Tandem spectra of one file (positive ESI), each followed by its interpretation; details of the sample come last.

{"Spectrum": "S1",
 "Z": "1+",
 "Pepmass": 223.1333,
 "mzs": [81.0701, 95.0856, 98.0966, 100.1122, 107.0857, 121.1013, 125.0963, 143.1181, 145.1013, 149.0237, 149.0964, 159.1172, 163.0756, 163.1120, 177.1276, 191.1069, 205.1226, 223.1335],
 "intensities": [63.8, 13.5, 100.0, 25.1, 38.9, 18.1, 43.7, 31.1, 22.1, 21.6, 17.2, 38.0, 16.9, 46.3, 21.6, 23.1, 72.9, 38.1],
 "assignment": ["C6H9+", "C7H11+", "", "", "C8H11+", "C9H13+", "C8H13O+", "", "C11H13+", "", "C10H13O+", "C12H15+", "C10H11O2+", "C11H15O+", "C12H17O+", "C12H15O2+", "C13H17O2+", "C13H19O3+ (precursor)"]}
Annotation: Ion formula C13H19O3+; adduct and structure open. RT 8.0 min.

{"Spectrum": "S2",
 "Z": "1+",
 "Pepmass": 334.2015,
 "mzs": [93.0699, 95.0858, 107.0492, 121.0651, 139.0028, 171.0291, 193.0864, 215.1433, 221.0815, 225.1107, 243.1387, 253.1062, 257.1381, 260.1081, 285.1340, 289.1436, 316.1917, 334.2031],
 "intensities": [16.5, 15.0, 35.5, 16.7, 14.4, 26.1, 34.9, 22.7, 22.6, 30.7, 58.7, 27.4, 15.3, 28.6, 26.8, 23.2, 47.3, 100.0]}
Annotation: Probably not a sample metabolite as such: calcium adduct ion, CaC13H32N3O4+. RT 7.8 min.

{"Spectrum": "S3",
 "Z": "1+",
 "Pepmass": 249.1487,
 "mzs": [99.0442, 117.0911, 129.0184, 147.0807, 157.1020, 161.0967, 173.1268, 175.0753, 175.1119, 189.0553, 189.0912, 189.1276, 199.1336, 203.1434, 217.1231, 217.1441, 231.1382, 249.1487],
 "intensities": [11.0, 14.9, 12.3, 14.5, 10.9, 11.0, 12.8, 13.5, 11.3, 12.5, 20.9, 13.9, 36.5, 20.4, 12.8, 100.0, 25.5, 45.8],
 "assignment": ["C5H7O2+", "C6H13O2+", "", "C10H11O+", "C12H13+", "C11H13O+", "", "C11H11O2+", "C12H15O+", "", "C12H13O2+", "C13H17O+", "C11H19O3+", "C14H19O+", "C14H17O2+", "", "C15H19O2+", "C15H21O3+ (precursor)"]}
Annotation: Ion C15H21O3+, likely [M+H]+ of C15H20O3; structure open. RT 7.9 min.
Structure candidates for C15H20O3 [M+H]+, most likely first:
parthenolide, C=C1C(=O)OC2C1CCC(C)=CCCC1(C)OC21 12%
something else 88%

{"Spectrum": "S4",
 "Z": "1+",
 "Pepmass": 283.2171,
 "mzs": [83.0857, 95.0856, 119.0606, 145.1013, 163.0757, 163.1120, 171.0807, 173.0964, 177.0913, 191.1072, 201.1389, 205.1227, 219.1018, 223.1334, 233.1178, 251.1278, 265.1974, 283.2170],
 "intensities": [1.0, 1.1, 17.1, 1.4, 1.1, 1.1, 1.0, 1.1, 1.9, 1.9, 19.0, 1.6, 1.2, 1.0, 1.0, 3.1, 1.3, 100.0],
 "assignment": ["C6H11+", "C7H11+", "C7H7N2+", "C11H13+", "", "", "", "", "", "", "C13H17N2+", "", "", "", "", "", "", "C19H27N2+ (precursor)"]}
Annotation: Ion C19H27N2+, likely [M+H]+ of C19H26N2; structure open. A better scan would help confirm this. RT 7.7 min.
Structure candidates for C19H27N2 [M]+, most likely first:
1,3-dicyclohexylbenzimidazol-3-ium, c1ccc2c(c1)n(C1CCCCC1)c[n+]2C1CCCCC1 14%
something else 86%

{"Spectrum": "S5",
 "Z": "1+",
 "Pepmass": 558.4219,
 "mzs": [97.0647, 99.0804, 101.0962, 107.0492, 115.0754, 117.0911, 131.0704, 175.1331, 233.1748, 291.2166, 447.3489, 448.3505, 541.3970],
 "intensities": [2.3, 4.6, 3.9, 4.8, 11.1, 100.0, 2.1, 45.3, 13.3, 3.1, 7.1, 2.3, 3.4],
 "assignment": ["", "C6H11O+", "", "C7H7O+", "C6H11O2+", "C6H13O2+", "", "C9H19O3+", "C12H25O4+", "", "", "", ""]}
Annotation: [M+NH4]+ of C27H56O10; best candidate, uncertain: PPG (9), CC(O)COC(C)COC(C)COC(C)COC(C)COC(C)COC(C)COC(C)COC(C)CO. Class: Organooxygen compounds. RT 8.4 min.
Structure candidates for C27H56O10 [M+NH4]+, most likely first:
PPG (9), CC(O)COC(C)COC(C)COC(C)COC(C)COC(C)COC(C)COC(C)COC(C)CO 67%
something else 33%

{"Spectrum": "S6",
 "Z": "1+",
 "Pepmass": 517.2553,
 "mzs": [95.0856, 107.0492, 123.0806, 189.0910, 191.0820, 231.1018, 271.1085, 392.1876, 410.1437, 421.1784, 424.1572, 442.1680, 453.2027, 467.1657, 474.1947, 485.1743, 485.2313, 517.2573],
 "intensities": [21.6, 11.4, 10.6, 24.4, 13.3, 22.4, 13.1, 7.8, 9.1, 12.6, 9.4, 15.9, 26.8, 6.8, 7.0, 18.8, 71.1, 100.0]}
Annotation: Low-mass fragments fit 123.0806 C8H11O+, 107.0492 C7H7O+, 95.0856 C7H11+. Formula: undetermined. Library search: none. RT 8.2 min.

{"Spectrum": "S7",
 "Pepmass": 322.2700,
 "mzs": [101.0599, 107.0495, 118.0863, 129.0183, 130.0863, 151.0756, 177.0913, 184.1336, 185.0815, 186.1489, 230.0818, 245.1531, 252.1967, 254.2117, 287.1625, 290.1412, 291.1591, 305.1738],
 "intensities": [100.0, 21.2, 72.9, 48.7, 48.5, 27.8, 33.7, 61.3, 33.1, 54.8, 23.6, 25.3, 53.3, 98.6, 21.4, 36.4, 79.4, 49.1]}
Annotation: Low-mass fragments fit 130.0863 C6H12NO2+, 118.0863 C5H12NO2+, 107.0495 C7H7O+, 101.0599 C5H9O2+. Formula: undetermined. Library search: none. RT 8.0 min.

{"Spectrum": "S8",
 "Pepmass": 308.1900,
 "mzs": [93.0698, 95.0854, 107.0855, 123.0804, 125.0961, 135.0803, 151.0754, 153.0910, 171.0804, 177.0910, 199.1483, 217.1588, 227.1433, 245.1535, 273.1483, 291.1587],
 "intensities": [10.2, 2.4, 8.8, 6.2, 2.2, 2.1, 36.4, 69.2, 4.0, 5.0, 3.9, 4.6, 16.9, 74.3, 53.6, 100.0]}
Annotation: Low-mass fragments fit 107.0855 C8H11+, 93.0698 C7H9+. Formula: undetermined. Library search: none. RT 8.1 min.

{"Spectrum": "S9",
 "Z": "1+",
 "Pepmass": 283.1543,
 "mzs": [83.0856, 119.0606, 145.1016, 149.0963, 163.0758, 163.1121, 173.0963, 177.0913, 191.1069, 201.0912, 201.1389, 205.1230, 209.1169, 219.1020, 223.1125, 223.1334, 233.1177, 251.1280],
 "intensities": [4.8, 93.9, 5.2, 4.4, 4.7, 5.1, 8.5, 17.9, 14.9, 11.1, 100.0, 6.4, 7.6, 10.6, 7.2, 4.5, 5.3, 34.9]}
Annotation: Tentative composition C15H23O5+. RT 7.7 min.

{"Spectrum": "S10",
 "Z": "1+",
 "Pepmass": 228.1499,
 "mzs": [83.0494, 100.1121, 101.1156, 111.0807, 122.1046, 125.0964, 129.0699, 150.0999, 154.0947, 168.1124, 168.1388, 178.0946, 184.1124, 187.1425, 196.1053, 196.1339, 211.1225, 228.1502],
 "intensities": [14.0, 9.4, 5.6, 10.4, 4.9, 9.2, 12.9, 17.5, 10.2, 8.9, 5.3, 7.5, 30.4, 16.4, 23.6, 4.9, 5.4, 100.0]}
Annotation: Tentative composition C14H18N3+. RT 7.9 min.

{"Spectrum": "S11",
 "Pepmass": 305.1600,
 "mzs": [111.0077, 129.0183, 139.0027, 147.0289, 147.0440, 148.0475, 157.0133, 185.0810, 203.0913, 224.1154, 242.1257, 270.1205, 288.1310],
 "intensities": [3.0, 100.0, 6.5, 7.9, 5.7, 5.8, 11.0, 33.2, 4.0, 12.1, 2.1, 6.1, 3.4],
 "assignment": ["", "C5H5O4+", "", "C5H7O5+", "C9H7O2+", "", "C6H5O5+", "C9H13O4+", "", "", "", "", ""]}
Annotation: [M+H]+ of C14H24O7; a weak lead is 5-butoxy-3-butoxycarbonyl-3-hydroxy-5-oxopentanoic acid, CCCCOC(=O)CC(O)(CC(=O)O)C(=O)OCCCC or something close to it. Class: Carboxylic acids and derivatives. RT 8.5 min.
Structure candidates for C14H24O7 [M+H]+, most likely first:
5-butoxy-3-butoxycarbonyl-3-hydroxy-5-oxopentanoic acid, CCCCOC(=O)CC(O)(CC(=O)O)C(=O)OCCCC 19%
1,3-Dibutyl citrate, CCCCOC(=O)CC(O)(CC(=O)OCCCC)C(=O)O 19%
CCCCOC(=O)CC(O)(CC(=O)OCC)C(=O)OCC 3%
something else 59%

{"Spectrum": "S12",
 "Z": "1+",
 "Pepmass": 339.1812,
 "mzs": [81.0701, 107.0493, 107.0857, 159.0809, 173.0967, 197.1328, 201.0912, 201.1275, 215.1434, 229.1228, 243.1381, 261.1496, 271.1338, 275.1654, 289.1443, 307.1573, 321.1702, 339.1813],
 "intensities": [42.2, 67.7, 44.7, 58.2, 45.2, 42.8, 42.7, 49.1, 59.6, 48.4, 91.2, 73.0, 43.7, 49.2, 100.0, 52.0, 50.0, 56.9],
 "assignment": ["C6H9+", "C7H7O+", "C8H11+", "C11H11O+", "C12H13O+", "C15H17+", "", "C14H17O+", "C15H19O+", "C15H17O2+", "C16H19O2+", "C16H21O3+", "C17H19O3+", "C17H23O3+", "C17H21O4+", "", "C18H25O5+", "C18H27O6+ (precursor)"]}
Annotation: Ion C18H27O6+, likely [M+H]+ of C18H26O6; structure open. RT 8.0 min.

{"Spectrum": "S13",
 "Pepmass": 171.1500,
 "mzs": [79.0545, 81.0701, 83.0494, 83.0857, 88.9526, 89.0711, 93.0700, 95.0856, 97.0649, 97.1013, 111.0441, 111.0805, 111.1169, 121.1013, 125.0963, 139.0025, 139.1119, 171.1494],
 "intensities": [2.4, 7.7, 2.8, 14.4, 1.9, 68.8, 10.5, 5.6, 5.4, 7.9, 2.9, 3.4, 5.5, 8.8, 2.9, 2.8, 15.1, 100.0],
 "assignment": ["", "C6H9+", "C5H7O+", "C6H11+", "", "C3H9N2O+", "C7H9+", "C7H11+", "C6H9O+", "C7H13+", "", "C7H11O+", "C8H15+", "", "C8H13O+", "", "", "C9H19N2O+ (precursor)"]}
Annotation: Ion C9H19N2O+, likely [M+H]+ of C9H18N2O; structure open. RT 8.0 min.
Structure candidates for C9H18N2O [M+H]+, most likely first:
3-Cyclohexyl-1,1-dimethylurea, CN(C)C(=O)NC1CCCCC1 14%
1-Cyclohexyl-3-ethylurea, CCNC(=O)NC1CCCCC1 5%
something else 81%

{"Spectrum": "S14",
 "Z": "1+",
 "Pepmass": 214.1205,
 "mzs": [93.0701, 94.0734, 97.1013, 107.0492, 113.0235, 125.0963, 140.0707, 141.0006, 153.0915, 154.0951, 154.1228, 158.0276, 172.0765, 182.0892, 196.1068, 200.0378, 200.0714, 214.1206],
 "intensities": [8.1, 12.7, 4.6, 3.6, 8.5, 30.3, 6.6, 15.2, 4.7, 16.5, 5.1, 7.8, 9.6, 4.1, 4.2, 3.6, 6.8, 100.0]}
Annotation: Ion formula C12H17NNaO+; adduct and structure open. This ion alone may not settle the call. RT 7.8 min.

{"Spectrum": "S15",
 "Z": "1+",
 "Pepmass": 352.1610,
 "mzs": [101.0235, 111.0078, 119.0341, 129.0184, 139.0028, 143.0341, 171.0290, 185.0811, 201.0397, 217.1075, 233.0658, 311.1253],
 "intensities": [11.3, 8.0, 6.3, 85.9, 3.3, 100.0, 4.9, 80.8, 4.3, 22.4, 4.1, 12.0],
 "assignment": ["C4H5O3+", "C5H3O3+", "C4H7O4+", "C5H5O4+", "", "C6H7O4+", "C7H7O5+", "C9H13O4+", "", "C10H17O5+", "C9H13O7+", ""]}
Annotation: [M+NH4]+ of C14H22O9; a weak lead is CCCCOC(=O)COC(=O)CC(O)(CC(=O)OC)C(=O)OC or something close to it. Class: Carboxylic acids and derivatives. RT 7.7 min.

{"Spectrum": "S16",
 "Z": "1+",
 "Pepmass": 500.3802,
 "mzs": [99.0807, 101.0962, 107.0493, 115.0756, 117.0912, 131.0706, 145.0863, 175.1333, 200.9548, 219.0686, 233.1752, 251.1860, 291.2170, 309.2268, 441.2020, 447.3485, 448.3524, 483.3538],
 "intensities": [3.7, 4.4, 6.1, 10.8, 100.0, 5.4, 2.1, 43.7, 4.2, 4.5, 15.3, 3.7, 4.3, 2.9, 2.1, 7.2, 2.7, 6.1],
 "assignment": ["", "C6H13O+", "C7H7O+", "C6H11O2+", "C6H13O2+", "C6H11O3+", "", "C9H19O3+", "", "", "C12H25O4+", "", "", "", "", "", "", "C24H51O9+"]}
Annotation: [M+NH4]+ of C24H50O9, probably PPG (8), CC(O)COC(C)COC(C)COC(C)COC(C)COC(C)COC(C)COC(C)CO. Class: Organooxygen compounds. RT 7.7 min.
Structure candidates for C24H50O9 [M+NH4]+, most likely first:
PPG (8), CC(O)COC(C)COC(C)COC(C)COC(C)COC(C)COC(C)COC(C)CO 76%
OCCCOCCCOCCCOCCCOCCCOCCCOCCCOCCCO 5%
CC(O)COC(C)COC(C)COC(C)COCC(C)OCC(C)OCC(C)OCC(C)O 4%
something else 15%

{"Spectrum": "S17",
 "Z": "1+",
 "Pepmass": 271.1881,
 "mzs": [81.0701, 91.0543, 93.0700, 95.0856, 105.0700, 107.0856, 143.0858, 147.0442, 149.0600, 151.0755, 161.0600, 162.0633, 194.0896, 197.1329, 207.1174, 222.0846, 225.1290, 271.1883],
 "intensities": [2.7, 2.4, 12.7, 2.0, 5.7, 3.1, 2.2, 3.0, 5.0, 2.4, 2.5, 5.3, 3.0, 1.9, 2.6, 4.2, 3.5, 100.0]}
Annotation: Tentative composition C13H28NaO4+. This ion alone may not settle the call. RT 8.1 min.

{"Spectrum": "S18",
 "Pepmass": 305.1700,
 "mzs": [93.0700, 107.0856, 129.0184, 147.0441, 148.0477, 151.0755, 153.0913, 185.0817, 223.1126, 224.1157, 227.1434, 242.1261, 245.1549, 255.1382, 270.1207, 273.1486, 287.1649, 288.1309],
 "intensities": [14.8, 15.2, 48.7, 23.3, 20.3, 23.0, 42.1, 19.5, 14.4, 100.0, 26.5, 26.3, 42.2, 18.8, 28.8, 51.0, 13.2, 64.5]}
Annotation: Low-mass fragments fit 129.0184 C5H5O4+, 107.0856 C8H11+, 93.0700 C7H9+. Formula: undetermined. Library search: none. RT 8.1 min.

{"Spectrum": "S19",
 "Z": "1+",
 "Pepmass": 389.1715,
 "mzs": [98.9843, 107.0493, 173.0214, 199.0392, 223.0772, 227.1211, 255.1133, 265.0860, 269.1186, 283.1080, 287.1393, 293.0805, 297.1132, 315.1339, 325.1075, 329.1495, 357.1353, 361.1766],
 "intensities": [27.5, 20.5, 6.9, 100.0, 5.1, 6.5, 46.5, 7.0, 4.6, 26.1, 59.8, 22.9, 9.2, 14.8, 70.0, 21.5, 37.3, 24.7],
 "assignment": ["", "C7H7O+", "", "C12H7O3+", "", "", "C15H15N2O2+", "C17H13O3+", "C17H17O3+", "C16H15N2O3+", "C16H19N2O3+", "C18H13O4+", "C18H17O4+", "C17H19N2O4+", "C19H17O5+", "C18H21N2O4+", "", "C19H25N2O5+"]}
Annotation: Ion C20H25N2O6+, likely [M+H]+ of C20H24N2O6; structure open. RT 7.7 min.

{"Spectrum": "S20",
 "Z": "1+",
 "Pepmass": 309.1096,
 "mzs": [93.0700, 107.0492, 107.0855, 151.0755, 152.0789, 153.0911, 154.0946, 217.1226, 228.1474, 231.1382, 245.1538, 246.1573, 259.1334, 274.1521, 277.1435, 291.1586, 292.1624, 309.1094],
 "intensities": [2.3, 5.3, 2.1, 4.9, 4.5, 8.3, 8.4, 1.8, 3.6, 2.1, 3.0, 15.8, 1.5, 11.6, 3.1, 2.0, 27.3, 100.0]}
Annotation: Low-mass fragments fit 107.0855 C8H11+, 107.0492 C7H7O+, 93.0700 C7H9+. Formula: undetermined. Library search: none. RT 8.1 min.

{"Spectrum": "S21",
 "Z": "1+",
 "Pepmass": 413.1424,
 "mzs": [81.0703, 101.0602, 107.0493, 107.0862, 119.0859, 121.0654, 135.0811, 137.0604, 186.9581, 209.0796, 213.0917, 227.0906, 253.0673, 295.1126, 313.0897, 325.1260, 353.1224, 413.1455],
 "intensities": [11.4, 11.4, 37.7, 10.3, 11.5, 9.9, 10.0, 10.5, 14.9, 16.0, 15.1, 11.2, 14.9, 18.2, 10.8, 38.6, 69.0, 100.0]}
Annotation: Losses from the precursor: C2H4O2 to 353.1224. Low-mass fragments fit 137.0604 C8H9O2+, 135.0811 C9H11O+, 121.0654 C8H9O+, 119.0859 C9H11+, 107.0862 C8H11+, 107.0493 C7H7O+, 101.0602 C5H9O2+, 81.0703 C6H9+. Formula: undetermined. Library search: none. RT 8.3 min.

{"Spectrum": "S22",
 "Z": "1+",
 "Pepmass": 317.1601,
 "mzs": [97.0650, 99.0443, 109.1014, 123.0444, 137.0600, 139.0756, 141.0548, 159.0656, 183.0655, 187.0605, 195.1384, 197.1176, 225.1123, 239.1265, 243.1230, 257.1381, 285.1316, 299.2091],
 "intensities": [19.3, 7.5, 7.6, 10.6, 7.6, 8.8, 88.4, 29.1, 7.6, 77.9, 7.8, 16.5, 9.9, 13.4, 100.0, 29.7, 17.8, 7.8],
 "assignment": ["C6H9O+", "C5H7O2+", "C8H13+", "C7H7O2+", "C8H9O2+", "C8H11O2+", "C7H9O3+", "C7H11O4+", "C9H11O4+", "C8H11O5+", "C12H19O2+", "C11H17O3+", "C12H17O4+", "", "C12H19O5+", "C13H21O5+", "", ""]}
Annotation: Ion C15H25O7+, likely [M+H]+ of C15H24O7; structure open. RT 7.7 min.

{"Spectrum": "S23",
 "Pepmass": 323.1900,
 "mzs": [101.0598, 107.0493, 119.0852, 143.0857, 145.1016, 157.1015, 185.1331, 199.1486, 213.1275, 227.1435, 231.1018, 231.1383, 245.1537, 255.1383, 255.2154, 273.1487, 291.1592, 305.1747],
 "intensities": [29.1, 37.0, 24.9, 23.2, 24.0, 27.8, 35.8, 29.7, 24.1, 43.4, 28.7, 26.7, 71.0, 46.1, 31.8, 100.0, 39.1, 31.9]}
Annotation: Low-mass fragments fit 157.1015 C12H13+, 145.1016 C11H13+, 143.0857 C11H11+, 119.0852 C9H11+, 107.0493 C7H7O+, 101.0598 C5H9O2+. Formula: undetermined. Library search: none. RT 8.0 min.

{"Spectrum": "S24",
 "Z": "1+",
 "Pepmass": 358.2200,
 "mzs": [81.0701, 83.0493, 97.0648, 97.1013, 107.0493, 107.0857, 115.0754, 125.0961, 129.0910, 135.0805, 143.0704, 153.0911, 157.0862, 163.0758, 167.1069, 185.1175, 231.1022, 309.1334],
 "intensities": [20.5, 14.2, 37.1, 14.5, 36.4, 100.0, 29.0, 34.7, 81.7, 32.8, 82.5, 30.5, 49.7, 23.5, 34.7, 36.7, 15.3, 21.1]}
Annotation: Low-mass fragments fit 157.0862 C8H13O3+, 143.0704 C7H11O3+, 135.0805 C9H11O+, 129.0910 C7H13O2+, 125.0961 C8H13O+, 115.0754 C6H11O2+, 107.0857 C8H11+, 107.0493 C7H7O+, 97.1013 C7H13+, 97.0648 C6H9O+, 83.0493 C5H7O+, 81.0701 C6H9+. Formula: undetermined. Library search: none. RT 7.9 min.

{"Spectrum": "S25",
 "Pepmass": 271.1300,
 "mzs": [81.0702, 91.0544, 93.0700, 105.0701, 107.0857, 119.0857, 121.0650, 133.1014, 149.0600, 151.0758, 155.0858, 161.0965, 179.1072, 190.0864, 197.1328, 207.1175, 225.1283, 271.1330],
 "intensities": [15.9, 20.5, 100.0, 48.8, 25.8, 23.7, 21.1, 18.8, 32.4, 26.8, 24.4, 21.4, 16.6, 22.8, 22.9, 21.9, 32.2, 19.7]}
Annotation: Low-mass fragments fit 151.0758 C9H11O2+, 133.1014 C10H13+, 121.0650 C8H9O+, 119.0857 C9H11+, 107.0857 C8H11+, 105.0701 C8H9+, 93.0700 C7H9+, 91.0544 C7H7+, 81.0702 C6H9+. Ranked ion formulas (unconfirmed): C12H19N2O5+ 0.13. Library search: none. RT 7.8 min.

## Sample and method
Source given for the study: environmental samples
Acquired on: Q Exactive
Study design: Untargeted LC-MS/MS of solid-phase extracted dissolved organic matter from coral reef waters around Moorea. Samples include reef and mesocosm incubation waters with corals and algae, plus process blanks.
Setting: coral reef, Moorea
Extract: solid-phase extraction (PPL)
Material: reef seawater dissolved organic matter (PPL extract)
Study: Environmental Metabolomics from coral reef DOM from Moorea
